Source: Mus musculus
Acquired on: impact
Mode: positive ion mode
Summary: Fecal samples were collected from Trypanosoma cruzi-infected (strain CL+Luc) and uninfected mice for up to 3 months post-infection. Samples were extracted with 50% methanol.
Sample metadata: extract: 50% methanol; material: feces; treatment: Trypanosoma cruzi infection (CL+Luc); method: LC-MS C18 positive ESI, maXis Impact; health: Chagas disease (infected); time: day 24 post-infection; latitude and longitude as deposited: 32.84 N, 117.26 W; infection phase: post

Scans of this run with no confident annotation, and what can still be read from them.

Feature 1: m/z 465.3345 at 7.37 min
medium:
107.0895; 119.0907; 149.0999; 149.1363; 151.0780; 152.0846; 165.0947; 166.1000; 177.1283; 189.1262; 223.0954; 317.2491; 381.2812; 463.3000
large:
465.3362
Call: Tentative composition C29H46NaO3+. Another ion of the same compound would help confirm this.

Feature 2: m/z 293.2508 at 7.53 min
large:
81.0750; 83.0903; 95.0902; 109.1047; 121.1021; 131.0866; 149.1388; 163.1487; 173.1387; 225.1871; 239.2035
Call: Tentative composition C19H33O2+. This scan alone may not settle the call. Some main peaks are unassigned, so the spectrum may be mixed.

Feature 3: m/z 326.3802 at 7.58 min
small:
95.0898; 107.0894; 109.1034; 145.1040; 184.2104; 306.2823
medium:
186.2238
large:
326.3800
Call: [M]+ of C22H48N; a weak lead is Didecyl-dimethylammonium, CCCCCCCCCC[N+](C)(C)CCCCCCCCCC or something close to it. Likely class: Organonitrogen compounds. Estimated probability 0.56.
Possible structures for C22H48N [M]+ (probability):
- Didecyl-dimethylammonium, CCCCCCCCCC[N+](C)(C)CCCCCCCCCC (0.56)
- something else (0.44)
Peak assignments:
- m/z 186.2238 C12H28N+ (C10H20 lost)
- m/z 326.3800 C22H48N+ precursor

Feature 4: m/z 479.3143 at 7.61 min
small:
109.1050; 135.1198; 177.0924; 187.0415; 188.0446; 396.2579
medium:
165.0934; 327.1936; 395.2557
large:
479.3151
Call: Likely formula C29H44O4 ([M+Na]+, ion C29H44NaO4+). Estimated probability 0.75.
Possible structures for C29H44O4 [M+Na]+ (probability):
- CC(C)=CC(O)C(O)C(C)=CCCC(C)=CCCC1(C)CCc2c(C)c(O)c(C)c(C)c2O1 (in silico) (0.08)
- CC(=CCCC(C)=CCCC1(C)CCc2c(C)c(O)c(C)c(C)c2O1)CCC=C(CO)CO (0.04)
- something else (0.88)
Peak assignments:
- m/z 177.0924 C11H13O2+
- m/z 187.0415 C11H7O3+
- m/z 188.0446 C9H9NaO3+•
- m/z 327.1936 C19H28NaO3+ (C10H16O lost)
- m/z 395.2557 C24H36NaO3+ (C5H8O lost)
- m/z 479.3151 C29H44NaO4+ precursor

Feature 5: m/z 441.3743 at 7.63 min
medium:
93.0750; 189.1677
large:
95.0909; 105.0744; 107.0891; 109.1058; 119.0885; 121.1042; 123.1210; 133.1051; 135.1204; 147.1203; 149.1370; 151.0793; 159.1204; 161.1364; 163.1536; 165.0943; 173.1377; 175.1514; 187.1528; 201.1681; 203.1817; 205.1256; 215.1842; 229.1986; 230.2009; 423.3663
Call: Tentative composition C30H49O2+. Some main peaks are unassigned, so the spectrum may be mixed.

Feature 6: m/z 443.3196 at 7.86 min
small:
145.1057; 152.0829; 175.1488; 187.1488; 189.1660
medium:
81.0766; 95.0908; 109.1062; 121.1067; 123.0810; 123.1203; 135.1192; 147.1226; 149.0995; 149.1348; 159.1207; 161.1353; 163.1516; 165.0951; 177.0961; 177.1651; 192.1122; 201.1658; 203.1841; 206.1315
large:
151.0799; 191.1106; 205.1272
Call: Tentative composition C28H43O4+. This scan alone may not settle the call. Some main peaks are unassigned, so the spectrum may be mixed.

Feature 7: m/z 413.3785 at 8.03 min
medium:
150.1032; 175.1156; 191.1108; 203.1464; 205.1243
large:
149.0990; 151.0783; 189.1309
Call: Tentative composition C29H49O+. This scan alone may not settle the call.

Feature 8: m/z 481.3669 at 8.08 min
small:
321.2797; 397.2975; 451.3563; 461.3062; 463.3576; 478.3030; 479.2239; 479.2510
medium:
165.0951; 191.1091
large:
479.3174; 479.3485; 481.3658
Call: Tentative composition C30H50NaO3+. Another ion of the same compound would help confirm this.

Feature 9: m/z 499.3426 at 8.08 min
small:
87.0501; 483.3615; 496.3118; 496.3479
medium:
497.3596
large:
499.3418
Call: Tentative composition C29H48NaO5+. This scan alone may not settle the call.

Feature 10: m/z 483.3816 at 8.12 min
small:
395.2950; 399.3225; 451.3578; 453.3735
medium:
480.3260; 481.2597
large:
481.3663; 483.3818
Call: Tentative composition C30H52NaO3+. This scan alone may not settle the call.

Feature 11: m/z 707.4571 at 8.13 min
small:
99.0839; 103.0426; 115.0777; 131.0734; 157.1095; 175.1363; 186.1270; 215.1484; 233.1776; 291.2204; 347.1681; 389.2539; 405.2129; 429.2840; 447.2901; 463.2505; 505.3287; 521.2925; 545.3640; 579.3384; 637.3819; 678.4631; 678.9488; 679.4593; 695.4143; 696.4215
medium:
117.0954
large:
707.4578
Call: Tentative composition C34H68NaO13+. This scan alone may not settle the call.

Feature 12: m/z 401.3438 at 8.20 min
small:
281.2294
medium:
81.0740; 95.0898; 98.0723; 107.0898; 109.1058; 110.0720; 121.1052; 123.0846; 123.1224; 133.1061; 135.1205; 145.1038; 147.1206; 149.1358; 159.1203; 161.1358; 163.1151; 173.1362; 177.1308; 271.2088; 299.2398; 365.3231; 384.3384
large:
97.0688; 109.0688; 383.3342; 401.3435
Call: Likely formula C27H44O2 ([M+H]+, ion C27H45O2+). Some main peaks are unassigned, so the spectrum may be mixed.

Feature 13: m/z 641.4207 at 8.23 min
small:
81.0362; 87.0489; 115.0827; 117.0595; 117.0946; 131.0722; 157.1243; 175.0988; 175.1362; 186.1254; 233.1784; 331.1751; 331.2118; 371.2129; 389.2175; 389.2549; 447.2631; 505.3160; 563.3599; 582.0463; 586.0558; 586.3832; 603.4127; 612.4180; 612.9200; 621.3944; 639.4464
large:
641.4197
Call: Unknown.

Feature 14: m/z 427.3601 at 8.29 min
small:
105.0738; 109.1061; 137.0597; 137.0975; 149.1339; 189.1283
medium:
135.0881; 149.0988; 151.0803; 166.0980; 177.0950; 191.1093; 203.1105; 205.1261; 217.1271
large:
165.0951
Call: Composition C29H47O2+; not identified further. This scan alone may not settle the call. Some main peaks are unassigned, so the spectrum may be mixed.

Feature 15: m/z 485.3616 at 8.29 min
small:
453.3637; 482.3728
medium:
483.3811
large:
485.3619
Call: Composition C29H50NaO4+; not identified further. Another ion of the same compound would help confirm this.

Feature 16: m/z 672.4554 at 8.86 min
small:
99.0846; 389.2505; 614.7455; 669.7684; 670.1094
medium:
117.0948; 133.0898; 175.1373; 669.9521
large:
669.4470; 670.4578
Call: Tentative composition C32H66NO13+. This spectrum alone may not be enough to confirm it. Some main peaks are unassigned, so the spectrum may be mixed.

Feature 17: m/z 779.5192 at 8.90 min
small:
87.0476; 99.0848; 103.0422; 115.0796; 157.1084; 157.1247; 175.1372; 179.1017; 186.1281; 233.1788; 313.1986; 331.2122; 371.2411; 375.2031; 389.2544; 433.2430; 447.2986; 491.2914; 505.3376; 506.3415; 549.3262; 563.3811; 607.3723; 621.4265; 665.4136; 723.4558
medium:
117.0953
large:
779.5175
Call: Precursor loses C4H8 to 723.4558.

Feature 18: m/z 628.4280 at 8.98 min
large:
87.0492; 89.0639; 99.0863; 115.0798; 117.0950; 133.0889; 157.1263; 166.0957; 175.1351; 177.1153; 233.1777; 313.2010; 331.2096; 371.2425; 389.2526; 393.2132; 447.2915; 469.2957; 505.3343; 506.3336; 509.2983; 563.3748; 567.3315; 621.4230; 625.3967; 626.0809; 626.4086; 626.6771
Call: Likely siloxane background ion. This scan alone may not settle the call. Estimated probability 0.93.

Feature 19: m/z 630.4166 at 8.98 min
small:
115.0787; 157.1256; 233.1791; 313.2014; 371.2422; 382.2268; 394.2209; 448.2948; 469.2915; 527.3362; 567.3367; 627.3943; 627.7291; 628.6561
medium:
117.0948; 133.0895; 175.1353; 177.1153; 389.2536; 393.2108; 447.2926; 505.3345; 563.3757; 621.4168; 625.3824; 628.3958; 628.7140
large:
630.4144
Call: Likely siloxane background ion. This scan alone may not settle the call. Estimated probability 0.92.
